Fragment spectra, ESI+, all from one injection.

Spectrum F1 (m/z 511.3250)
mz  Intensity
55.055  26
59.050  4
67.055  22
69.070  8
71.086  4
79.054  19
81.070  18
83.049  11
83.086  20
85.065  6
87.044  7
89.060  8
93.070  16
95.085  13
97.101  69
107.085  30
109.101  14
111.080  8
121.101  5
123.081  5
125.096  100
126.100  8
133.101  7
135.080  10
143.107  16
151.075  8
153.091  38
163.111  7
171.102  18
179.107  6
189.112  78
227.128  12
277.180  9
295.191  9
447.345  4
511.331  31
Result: C28H47O8+; most likely C28H46O8 as [M+H]+. No structure assigned. (p = 0.75). tR 321 s.
Assigned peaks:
- 511.331 precursor
- 295.191 C17H27O4+
- 277.180 C17H25O3+
- 227.128 C12H19O4+
- 189.112 C9H17O4+
- 179.107 C11H15O2+
- 171.102 C9H15O3+
- 163.111 C11H15O+
- 153.091 C9H13O2+
- 151.075 C9H11O2+
- 143.107 C8H15O2+
- 135.080 C9H11O+
- 133.101 C10H13+
- 125.096 C8H13O+
- 123.081 C8H11O+
- 121.101 C9H13+
- 111.080 C7H11O+
- 109.101 C8H13+
- 107.085 C8H11+
- 97.101 C7H13+
- 95.085 C7H11+
- 93.070 C7H9+
- 87.044 C4H7O2+
- 85.065 C5H9O+
- 83.086 C6H11+
- 83.049 C5H7O+
- 81.070 C6H9+
- 79.054 C6H7+
- 71.086 C5H11+
- 69.070 C5H9+
- 67.055 C5H7+
- 59.050 C3H7O+
- 55.055 C4H7+

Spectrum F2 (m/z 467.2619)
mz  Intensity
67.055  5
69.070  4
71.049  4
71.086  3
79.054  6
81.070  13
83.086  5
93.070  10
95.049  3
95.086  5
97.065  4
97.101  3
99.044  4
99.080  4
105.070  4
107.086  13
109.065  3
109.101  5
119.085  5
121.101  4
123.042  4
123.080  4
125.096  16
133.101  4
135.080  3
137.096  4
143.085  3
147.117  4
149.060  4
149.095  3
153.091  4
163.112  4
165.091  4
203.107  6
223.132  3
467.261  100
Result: By mass alone: 163.112 C11H15O+, 153.091 C9H13O2+, 147.117 C11H15+, 143.085 C11H11+, 137.096 C9H13O+, 135.080 C9H11O+, 133.101 C10H13+, 125.096 C8H13O+, 121.101 C9H13+, 119.085 C9H11+, 109.101 C8H13+, 109.065 C7H9O+, 107.086 C8H11+, 105.070 C8H9+, 99.080 C6H11O+, 99.044 C5H7O2+, 97.101 C7H13+, 97.065 C6H9O+, 95.086 C7H11+, 95.049 C6H7O+, 93.070 C7H9+, 83.086 C6H11+, 81.070 C6H9+, 79.054 C6H7+, 71.086 C5H11+, 71.049 C4H7O+, 69.070 C5H9+, 67.055 C5H7+. Ranked ion formulas (unconfirmed): C25H39O8+ (96% of fragment height). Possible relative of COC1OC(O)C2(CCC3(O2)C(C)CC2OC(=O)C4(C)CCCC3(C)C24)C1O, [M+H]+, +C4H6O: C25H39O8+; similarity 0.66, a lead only. tR 321 s.

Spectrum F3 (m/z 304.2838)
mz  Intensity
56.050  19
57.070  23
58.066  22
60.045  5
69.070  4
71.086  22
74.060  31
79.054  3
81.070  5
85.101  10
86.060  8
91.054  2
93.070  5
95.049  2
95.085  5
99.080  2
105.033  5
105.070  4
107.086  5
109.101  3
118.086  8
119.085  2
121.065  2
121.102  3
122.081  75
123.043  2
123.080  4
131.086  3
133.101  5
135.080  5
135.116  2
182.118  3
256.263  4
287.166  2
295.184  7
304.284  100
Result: C17H38NO3+; most likely C17H37NO3 as [M+H]+. No structure assigned. (p = 0.78). tR 321 s.
Possible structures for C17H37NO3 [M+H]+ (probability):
- N,N-bis(2-hydroxyethyl)tridecan-1-amine oxide, CCCCCCCCCCCCC[N+]([O-])(CCO)CCO (0.51)
- CCCCCCCCCCCC(C)[N+]([O-])(CCO)CCO (in silico) (0.03)
- something else (0.46)
Assigned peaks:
- 304.284 precursor
- 256.263 C16H34NO+ loss of CH4O2
- 133.101 C10H13+
- 123.080 C8H11O+
- 122.081 C4H12NO3+
- 121.102 C9H13+
- 118.086 C5H12NO2+
- 107.086 C8H11+
- 105.070 C8H9+
- 95.085 C7H11+
- 93.070 C7H9+
- 86.060 C4H8NO+
- 85.101 C6H13+
- 81.070 C6H9+
- 74.060 C3H8NO+
- 71.086 C5H11+
- 69.070 C5H9+
- 60.045 C2H6NO+
- 58.066 C3H8N+
- 57.070 C4H9+
- 56.050 C3H6N+

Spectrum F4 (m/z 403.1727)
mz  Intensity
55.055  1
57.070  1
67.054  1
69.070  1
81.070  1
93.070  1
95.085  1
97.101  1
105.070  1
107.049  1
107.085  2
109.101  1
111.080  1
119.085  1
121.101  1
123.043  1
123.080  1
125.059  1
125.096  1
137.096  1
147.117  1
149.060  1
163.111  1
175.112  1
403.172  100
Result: Ion formula probably C20H28NaO7+. (p = 0.66). tR 320 s.
Assigned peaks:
- 403.172 precursor
- 175.112 C12H15O+
- 163.111 C11H15O+
- 149.060 C9H9O2+
- 147.117 C11H15+
- 137.096 C9H13O+
- 125.096 C8H13O+
- 125.059 C7H9O2+
- 123.080 C8H11O+
- 121.101 C9H13+
- 119.085 C9H11+
- 111.080 C7H11O+
- 109.101 C8H13+
- 107.085 C8H11+
- 107.049 C7H7O+
- 105.070 C8H9+
- 97.101 C7H13+
- 95.085 C7H11+
- 93.070 C7H9+
- 81.070 C6H9+
- 69.070 C5H9+
- 67.054 C5H7+
- 57.070 C4H9+
- 55.055 C4H7+

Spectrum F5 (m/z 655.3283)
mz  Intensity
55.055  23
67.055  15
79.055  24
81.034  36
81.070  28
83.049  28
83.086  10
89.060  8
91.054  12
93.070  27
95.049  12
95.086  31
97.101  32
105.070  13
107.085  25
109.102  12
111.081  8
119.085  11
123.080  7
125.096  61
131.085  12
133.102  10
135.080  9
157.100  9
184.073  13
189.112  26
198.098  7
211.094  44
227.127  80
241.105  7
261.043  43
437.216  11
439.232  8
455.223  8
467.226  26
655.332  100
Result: Ion formula probably C31H52NaO13+. tR 320 s.
Assigned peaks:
- 655.332 precursor
- 455.223 C21H36NaO9+
- 241.105 C10H18NaO5+
- 227.127 C12H19O4+
- 211.094 C9H16NaO4+
- 189.112 C9H17O4+
- 184.073 C9H12O4+•
- 157.100 C12H13+
- 135.080 C9H11O+
- 133.102 C10H13+
- 131.085 C10H11+
- 125.096 C8H13O+
- 123.080 C8H11O+
- 119.085 C9H11+
- 111.081 C7H11O+
- 109.102 C8H13+
- 107.085 C8H11+
- 105.070 C8H9+
- 97.101 C7H13+
- 95.086 C7H11+
- 95.049 C6H7O+
- 93.070 C7H9+
- 91.054 C7H7+
- 89.060 C4H9O2+
- 83.086 C6H11+
- 83.049 C5H7O+
- 81.070 C6H9+
- 81.034 C5H5O+
- 79.055 C6H7+
- 67.055 C5H7+
- 55.055 C4H7+

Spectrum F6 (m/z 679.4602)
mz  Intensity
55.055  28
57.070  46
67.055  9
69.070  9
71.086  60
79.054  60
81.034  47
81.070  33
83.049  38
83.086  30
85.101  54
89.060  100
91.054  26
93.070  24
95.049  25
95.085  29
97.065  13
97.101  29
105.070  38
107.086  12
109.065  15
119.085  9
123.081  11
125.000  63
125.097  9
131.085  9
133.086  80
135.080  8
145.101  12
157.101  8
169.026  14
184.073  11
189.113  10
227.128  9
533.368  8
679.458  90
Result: C33H68NaO12+; most likely C33H68O12 as [M+Na]+. No structure assigned. This ion alone may not settle the call. (p = 0.75). tR 320 s.
Assigned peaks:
- 679.458 precursor
- 533.368 C26H54NaO9+
- 227.128 C12H19O4+
- 189.113 C9H17O4+
- 184.073 C9H12O4+•
- 157.101 C12H13+
- 145.101 C11H13+
- 135.080 C9H11O+
- 133.086 C6H13O3+
- 131.085 C10H11+
- 125.097 C8H13O+
- 123.081 C8H11O+
- 119.085 C9H11+
- 109.065 C7H9O+
- 107.086 C8H11+
- 105.070 C8H9+
- 97.101 C7H13+
- 97.065 C6H9O+
- 95.085 C7H11+
- 95.049 C6H7O+
- 93.070 C7H9+
- 91.054 C7H7+
- 89.060 C4H9O2+
- 85.101 C6H13+
- 83.086 C6H11+
- 83.049 C5H7O+
- 81.070 C6H9+
- 81.034 C5H5O+
- 79.054 C6H7+
- 71.086 C5H11+
- 69.070 C5H9+
- 67.055 C5H7+
- 57.070 C4H9+
- 55.055 C4H7+

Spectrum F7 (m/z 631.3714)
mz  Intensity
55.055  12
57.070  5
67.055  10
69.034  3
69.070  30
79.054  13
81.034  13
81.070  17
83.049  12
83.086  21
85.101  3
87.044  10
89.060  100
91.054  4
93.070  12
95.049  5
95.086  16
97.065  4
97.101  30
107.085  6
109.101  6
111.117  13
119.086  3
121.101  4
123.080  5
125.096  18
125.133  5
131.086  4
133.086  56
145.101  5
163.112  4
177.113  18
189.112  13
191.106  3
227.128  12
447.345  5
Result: By mass alone: 133.086 C6H13O3+, 123.080 C8H11O+, 111.117 C8H15+, 109.101 C8H13+, 107.085 C8H11+, 97.101 C7H13+, 95.086 C7H11+, 95.049 C6H7O+, 93.070 C7H9+, 89.060 C4H9O2+, 87.044 C4H7O2+, 83.086 C6H11+, 83.049 C5H7O+, 81.070 C6H9+, 81.034 C5H5O+, 79.054 C6H7+, 69.070 C5H9+, 67.055 C5H7+, 55.055 C4H7+. Commonly read as 133.086 (polyethylene glycol unit), 89.060 (polyethylene glycol unit), though other structures fit. tR 321 s.

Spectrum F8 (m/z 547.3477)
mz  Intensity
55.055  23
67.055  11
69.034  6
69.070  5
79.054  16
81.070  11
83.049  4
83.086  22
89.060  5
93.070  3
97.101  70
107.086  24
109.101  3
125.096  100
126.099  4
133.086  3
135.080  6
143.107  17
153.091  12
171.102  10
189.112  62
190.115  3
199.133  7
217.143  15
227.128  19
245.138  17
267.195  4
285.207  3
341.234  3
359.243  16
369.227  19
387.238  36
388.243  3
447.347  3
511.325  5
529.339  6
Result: C28H51O10+; most likely C28H50O10 as [M+H]+. No structure assigned. (p = 0.84). tR 320 s.
Assigned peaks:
- 529.339 C28H49O9+ loss of H2O
- 511.325 C28H47O8+ loss of 2 H2O
- 387.238 C20H35O7+
- 369.227 C20H33O6+
- 359.243 C19H35O6+
- 245.138 C12H21O5+
- 227.128 C12H19O4+
- 217.143 C11H21O4+
- 199.133 C11H19O3+
- 189.112 C9H17O4+
- 171.102 C9H15O3+
- 153.091 C9H13O2+
- 143.107 C8H15O2+
- 135.080 C9H11O+
- 125.096 C8H13O+
- 107.086 C8H11+
- 97.101 C7H13+
- 89.060 C4H9O2+
- 83.086 C6H11+
- 81.070 C6H9+
- 79.054 C6H7+
- 69.070 C5H9+
- 69.034 C4H5O+
- 67.055 C5H7+
- 55.055 C4H7+

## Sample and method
MS platform: Q Exactive
Run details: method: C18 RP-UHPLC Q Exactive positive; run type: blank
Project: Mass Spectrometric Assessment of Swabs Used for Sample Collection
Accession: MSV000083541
